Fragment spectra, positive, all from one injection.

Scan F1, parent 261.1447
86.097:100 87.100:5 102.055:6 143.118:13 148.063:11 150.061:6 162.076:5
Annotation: Tentatively 2-[[(2S)-2-aminohexanoyl]amino]pentanedioic acid, CCCCC(N)C(=O)NC(CCC(=O)O)C(=O)O or a related isomer (C11H20N2O5, [M+H]+). Class: Carboxylic acids and derivatives. RT 1.1 min.
Assigned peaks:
  86.097 = C5H12N+
  102.055 = C4H8NO2+
  143.118 = C7H15N2O+
  148.063 = C8H8N2O+•
  162.076 = C6H12NO4+

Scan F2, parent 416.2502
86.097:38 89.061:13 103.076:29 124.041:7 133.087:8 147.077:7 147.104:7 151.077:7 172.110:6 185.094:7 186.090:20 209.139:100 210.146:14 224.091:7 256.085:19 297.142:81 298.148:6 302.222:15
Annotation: Low-mass fragments fit 133.087 C6H13O3+, 103.076 C5H11O2+, 89.061 C4H9O2+, 86.097 C5H12N+. RT 1.1 min.

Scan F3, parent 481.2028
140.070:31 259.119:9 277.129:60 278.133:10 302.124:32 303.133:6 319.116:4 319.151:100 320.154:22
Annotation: Likely formula C19H29NO12 ([M+NH4]+, ion C19H33N2O12+). A better scan would help confirm this. RT 1.1 min.
Assigned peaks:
  140.070 = C7H10NO2+
  259.119 = C12H19O6+
  277.129 = C12H21O7+
  302.124 = C13H20NO7+
  303.133 = C16H19N2O4+
  319.151 = C13H23N2O7+

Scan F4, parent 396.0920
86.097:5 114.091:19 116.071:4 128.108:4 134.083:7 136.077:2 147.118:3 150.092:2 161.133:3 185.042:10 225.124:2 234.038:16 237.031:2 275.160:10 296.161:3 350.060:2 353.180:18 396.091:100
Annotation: Tentatively DIMBOA + O-Hex, COc1ccc2c(c1)OC(OC1OC(CO)C(O)C(O)C1O)C(=O)N2O or a related isomer (C15H19NO10, [M+Na]+). A better scan would help confirm this. RT 1.1 min.
Candidates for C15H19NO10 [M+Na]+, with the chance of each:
  0.63 DIMBOA + O-Hex, COc1ccc2c(c1)OC(OC1OC(CO)C(O)C(O)C1O)C(=O)N2O
  0.37 other
Assigned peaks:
  86.097 = C5H12N+
  114.091 = C6H12NO+
  116.071 = C5H10NO2+
  128.108 = C7H14NO+
  150.092 = C9H12NO+
  161.133 = C12H17+
  185.042 = C6H10NaO5+
  234.038 = C9H9NNaO5+
  350.060 = C14H15NaO9+•
  396.091 = precursor

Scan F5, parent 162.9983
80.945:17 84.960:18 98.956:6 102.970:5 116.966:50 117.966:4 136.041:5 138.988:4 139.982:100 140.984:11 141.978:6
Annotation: Reads as inorganic or metal-containing ion. RT 1.1 min.

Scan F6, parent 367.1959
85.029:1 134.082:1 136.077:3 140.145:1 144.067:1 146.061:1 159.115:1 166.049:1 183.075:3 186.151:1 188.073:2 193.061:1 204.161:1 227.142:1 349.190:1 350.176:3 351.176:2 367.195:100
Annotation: Likely formula C15H28N4O5 ([M+Na]+, ion C15H28N4NaO5+). This ion alone may not settle the call. RT 1.2 min.
Assigned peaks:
  85.029 = C4H5O2+
  144.067 = C7H9N2Na+•
  166.049 = C8H8NO3+
  183.075 = C6H12N2NaO3+
  193.061 = C9H9N2O3+
  204.161 = C13H20N2+•
  351.176 = C15H26N3NaO5+•
  367.195 = precursor

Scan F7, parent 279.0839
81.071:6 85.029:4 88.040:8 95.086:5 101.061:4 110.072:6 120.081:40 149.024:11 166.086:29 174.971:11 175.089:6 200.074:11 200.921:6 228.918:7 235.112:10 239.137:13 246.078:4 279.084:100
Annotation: Low-mass fragments fit 120.081 C8H10N+, 101.061 C5H9O2+, 95.086 C7H11+, 88.040 C3H6NO2+, 85.029 C4H5O2+, 81.071 C6H9+. RT 1.2 min.

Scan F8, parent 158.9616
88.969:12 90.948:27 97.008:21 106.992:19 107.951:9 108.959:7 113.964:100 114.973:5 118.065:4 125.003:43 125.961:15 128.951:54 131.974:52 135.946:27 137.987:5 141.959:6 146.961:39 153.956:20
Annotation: Reads as inorganic or metal-containing ion. RT 1.2 min.

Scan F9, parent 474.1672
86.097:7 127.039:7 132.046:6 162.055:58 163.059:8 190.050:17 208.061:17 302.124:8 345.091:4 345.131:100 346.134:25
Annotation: Low-mass fragments fit 127.039 C6H7O3+, 86.097 C5H12N+. RT 1.2 min.

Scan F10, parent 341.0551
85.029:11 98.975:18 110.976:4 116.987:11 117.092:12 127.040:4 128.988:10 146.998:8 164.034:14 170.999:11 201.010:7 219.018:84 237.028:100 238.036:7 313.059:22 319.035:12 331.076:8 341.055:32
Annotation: Formula candidates: C12H13N4O6S+ 0.51. The first would be C12H12N4O6S as [M+H]+. Assuming C12H13N4O6S+: fragments: 313.059 C11H13N4O5S+, 238.036 C10H8NO6+, 237.028 C5H9N4O5S+, 219.018 C5H7N4O4S+, 164.034 C8H6NO3+, 127.040 C6H7O3+, 98.975 H3O4S+, 85.029 C4H5O2+. Losses from the precursor: CO to 313.059. RT 1.2 min.

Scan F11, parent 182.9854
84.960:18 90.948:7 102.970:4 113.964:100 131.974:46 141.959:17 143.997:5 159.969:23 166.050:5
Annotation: Reads as inorganic or metal-containing ion. RT 1.2 min.

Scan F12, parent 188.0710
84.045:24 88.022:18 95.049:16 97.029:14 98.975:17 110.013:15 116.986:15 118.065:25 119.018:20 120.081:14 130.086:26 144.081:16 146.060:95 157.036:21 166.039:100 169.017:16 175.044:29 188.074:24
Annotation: Ion formula probably C11H10NO2+. Some main peaks are unassigned, so the spectrum may be mixed. RT 1.2 min.

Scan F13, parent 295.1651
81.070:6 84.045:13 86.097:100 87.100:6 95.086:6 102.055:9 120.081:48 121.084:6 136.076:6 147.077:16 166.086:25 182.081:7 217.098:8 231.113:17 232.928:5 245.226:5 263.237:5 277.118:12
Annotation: Tentatively H-Leu-Tyr-OH, CC(C)CC(N)C(=O)NC(Cc1ccc(O)cc1)C(=O)O or a related isomer (C15H22N2O4, [M+H]+). Class: Carboxylic acids and derivatives. RT 1.2 min.
Candidates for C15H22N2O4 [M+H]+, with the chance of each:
  0.53 H-Leu-Tyr-OH, CC(C)CC(N)C(=O)NC(Cc1ccc(O)cc1)C(=O)O
  0.11 Ile-Tyr, CCC(C)C(N)C(=O)NC(Cc1ccc(O)cc1)C(=O)O
  0.36 other
Assigned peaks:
  81.070 = C6H9+
  84.045 = C4H6NO+
  86.097 = C5H12N+
  95.086 = C7H11+
  102.055 = C4H8NO2+
  120.081 = C8H10N+
  136.076 = C8H10NO+
  147.077 = C5H11N2O3+
  166.086 = C9H12NO2+
  182.081 = C9H12NO3+
  217.098 = C12H13N2O2+
  231.113 = C13H15N2O2+

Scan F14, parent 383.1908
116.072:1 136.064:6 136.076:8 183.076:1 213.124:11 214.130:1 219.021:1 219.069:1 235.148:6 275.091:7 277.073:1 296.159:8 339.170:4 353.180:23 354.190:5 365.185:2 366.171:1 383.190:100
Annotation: Likely formula C15H28N4O6 ([M+Na]+, ion C15H28N4NaO6+). RT 1.2 min.
Assigned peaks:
  136.064 = C7H8N2O+•
  136.076 = C8H10NO+
  183.076 = C8H11N2O3+
  213.124 = C10H17N2O3+
  296.159 = C12H23N3NaO4+
  353.180 = C14H26N4NaO5+
  383.190 = precursor

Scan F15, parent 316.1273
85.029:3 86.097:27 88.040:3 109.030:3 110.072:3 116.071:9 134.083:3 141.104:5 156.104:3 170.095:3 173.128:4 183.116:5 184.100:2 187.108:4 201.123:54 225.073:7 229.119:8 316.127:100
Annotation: Tentatively Phe-Gln, NC(=O)CCC(NC(=O)C(N)Cc1ccccc1)C(=O)O or a related isomer (C14H19N3O4, [M+Na]+). This ion alone may not settle the call. RT 1.2 min.
Assigned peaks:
  85.029 = C4H5O2+
  86.097 = C5H12N+
  88.040 = C3H6NO2+
  116.071 = C5H10NO2+
  170.095 = C10H13NNa+
  173.128 = C8H17N2O2+
  187.108 = C8H15N2O3+
  201.123 = C9H17N2O3+
  229.119 = C10H17N2O4+
  316.127 = precursor

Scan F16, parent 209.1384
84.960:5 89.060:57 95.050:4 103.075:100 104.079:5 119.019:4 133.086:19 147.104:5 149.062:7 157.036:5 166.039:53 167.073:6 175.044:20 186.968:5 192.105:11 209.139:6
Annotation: Tentatively COCCOCCOCCOCCO (C9H20O5, [M+H]+). Class: Organooxygen compounds. RT 1.2 min.
Candidates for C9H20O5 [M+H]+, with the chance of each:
  0.51 COCCOCCOCCOCCO
  0.49 other
Assigned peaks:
  89.060 = C4H9O2+
  95.050 = C6H7O+
  103.075 = C5H11O2+
  133.086 = C6H13O3+
  209.139 = precursor

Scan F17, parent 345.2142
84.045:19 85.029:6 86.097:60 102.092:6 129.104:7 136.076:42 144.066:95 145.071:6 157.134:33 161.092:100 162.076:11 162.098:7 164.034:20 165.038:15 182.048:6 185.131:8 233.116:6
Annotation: Likely formula C15H28N4O5 ([M+H]+, ion C15H29N4O5+). Class: Polypeptides. RT 1.2 min.
Assigned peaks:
  84.045 = C4H6NO+
  85.029 = C4H5O2+
  86.097 = C5H12N+
  136.076 = C8H10NO+
  144.066 = C6H10NO3+
  157.134 = C8H17N2O+
  161.092 = C6H13N2O3+
  162.076 = C6H12NO4+
  164.034 = C8H6NO3+

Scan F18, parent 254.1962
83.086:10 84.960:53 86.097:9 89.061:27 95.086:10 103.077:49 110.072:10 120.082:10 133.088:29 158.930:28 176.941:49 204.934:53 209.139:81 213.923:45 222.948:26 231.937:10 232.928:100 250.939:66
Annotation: Ion formula probably C11H28NO5+. A better scan would help confirm this. Some main peaks are unassigned, so the spectrum may be mixed. RT 1.3 min.

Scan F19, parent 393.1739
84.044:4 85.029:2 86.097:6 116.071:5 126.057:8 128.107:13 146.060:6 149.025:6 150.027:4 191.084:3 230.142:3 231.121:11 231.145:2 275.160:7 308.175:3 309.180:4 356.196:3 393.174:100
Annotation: Losses from the precursor: C6H10O5 to 231.121. Low-mass fragments fit 116.071 C5H10NO2+, 86.097 C5H12N+, 84.044 C4H6NO+. RT 1.3 min.

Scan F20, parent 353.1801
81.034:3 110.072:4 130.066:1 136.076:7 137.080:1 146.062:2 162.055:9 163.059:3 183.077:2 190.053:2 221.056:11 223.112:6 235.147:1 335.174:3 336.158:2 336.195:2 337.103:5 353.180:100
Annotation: Likely formula C14H26N4O5 ([M+Na]+, ion C14H26N4NaO5+). This ion alone may not settle the call. RT 1.3 min.
Assigned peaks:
  81.034 = C5H5O+
  110.072 = C5H8N3+
  136.076 = C8H10NO+
  162.055 = C9H8NO2+
  353.180 = precursor

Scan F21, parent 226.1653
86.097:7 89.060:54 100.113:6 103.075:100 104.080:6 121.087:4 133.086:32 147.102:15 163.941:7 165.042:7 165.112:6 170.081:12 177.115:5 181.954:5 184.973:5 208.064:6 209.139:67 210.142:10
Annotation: Likely COCCOCCOCCOCCO (C9H20O5, [M+NH4]+). Class: Organooxygen compounds. RT 1.3 min.
Candidates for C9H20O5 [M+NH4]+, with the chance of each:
  0.80 COCCOCCOCCOCCO
  0.20 other
Assigned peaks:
  89.060 = C4H9O2+
  103.075 = C5H11O2+ (*CCOCCOC)
  133.086 = C6H13O3+
  147.102 = C7H15O3+ (*CCOCCOCCOC)
  165.112 = C7H17O4+
  209.139 = C9H21O5+

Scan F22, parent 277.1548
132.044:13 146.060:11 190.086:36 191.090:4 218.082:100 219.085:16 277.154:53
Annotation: Likely formula C15H21N2O3 ([M]+, ion C15H21N2O3+). RT 1.3 min.
Candidates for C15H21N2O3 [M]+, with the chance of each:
  0.13 C[N+](C)(C)CCOC(=O)CC1C(=O)Nc2ccccc21 (in silico)
  0.87 other
Assigned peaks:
  132.044 = C8H6NO+
  146.060 = C9H8NO+
  190.086 = C11H12NO2+
  218.082 = C12H12NO3+
  277.154 = precursor

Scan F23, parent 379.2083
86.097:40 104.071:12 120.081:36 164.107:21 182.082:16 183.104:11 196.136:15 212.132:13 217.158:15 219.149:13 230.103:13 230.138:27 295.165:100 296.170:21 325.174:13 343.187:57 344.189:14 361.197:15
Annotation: Ion formula probably C16H31N2O8+. RT 1.4 min.
Assigned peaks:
  86.097 = C5H12N+
  104.071 = C4H10NO2+
  120.081 = C8H10N+
  164.107 = C10H14NO+
  182.082 = C9H12NO3+
  183.104 = C13H13N+•
  212.132 = C14H16N2+•
  217.158 = C15H21O+
  219.149 = C13H19N2O+
  230.103 = C10H16NO5+
  230.138 = C11H20NO4+
  295.165 = C15H23N2O4+
  325.174 = C16H25N2O5+
  343.187 = C16H27N2O6+
  361.197 = C16H29N2O7+

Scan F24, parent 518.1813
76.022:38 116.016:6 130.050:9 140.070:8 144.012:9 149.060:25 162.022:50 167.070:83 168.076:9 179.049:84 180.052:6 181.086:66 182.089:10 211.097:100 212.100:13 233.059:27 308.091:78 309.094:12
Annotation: Likely formula C21H31N3O10S ([M+H]+, ion C21H32N3O10S+). RT 1.4 min.
Candidates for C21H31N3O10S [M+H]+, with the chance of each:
  0.22 COc1cc(C(CCO)SCC(NC(=O)CCC(N)C(=O)O)C(=O)NCC(=O)O)cc(OC)c1O (in silico)
  0.78 other
Assigned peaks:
  76.022 = C2H6NS+
  116.016 = C4H6NOS+
  130.050 = C5H8NO3+
  140.070 = C7H10NO2+
  144.012 = C5H6NO2S+
  149.060 = C9H9O2+
  162.022 = C5H8NO3S+
  167.070 = C9H11O3+
  181.086 = C10H13O3+
  211.097 = C11H15O4+

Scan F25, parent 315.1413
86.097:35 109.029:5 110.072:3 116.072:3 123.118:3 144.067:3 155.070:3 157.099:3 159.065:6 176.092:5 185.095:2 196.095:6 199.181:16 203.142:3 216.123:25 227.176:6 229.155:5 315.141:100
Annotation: Low-mass fragments fit 86.097 C5H12N+. RT 1.4 min.

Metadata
Source: Zea mays with Bacillus subtilis
MS platform: Q-Exactive
Preparation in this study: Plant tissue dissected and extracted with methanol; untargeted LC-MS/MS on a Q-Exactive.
Treatment: Bacillus subtilis inoculation
Extract: methanol
Material: corn plant tissue
Title: Corn-Bacillus Interaction V
